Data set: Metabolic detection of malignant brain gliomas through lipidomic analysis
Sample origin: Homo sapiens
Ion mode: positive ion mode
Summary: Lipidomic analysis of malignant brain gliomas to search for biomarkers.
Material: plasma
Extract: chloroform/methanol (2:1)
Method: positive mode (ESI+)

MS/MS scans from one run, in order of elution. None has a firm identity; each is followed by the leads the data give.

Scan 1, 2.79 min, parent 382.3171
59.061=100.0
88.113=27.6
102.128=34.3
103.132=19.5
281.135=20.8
Fragments with one fitting formula: 102.128 C6H16N+, 88.113 C5H14N+, 59.061 C2H7N2+.

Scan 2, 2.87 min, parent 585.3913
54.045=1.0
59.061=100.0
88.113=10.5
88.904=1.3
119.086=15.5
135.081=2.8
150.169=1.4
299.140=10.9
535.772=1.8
Formula candidates: C34H53N2O6+, score 0.63. If C34H53N2O6+: fragments: 299.140 C17H19N2O3+, 119.086 C9H11+, 88.113 C5H14N+, 59.061 C2H7N2+.

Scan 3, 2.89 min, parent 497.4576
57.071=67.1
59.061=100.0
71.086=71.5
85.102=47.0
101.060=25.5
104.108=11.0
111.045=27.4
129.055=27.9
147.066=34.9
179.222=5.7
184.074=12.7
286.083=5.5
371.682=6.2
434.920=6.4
Ion formula C31H61O4+; adduct and structure open. Confidence 0.95.
Fragment ions: 57.071 C4H9+; 71.086 C5H11+; 85.102 C6H13+; 101.060 C5H9O2+; 111.045 C6H7O2+; 129.055 C6H9O3+; 147.066 C6H11O4+
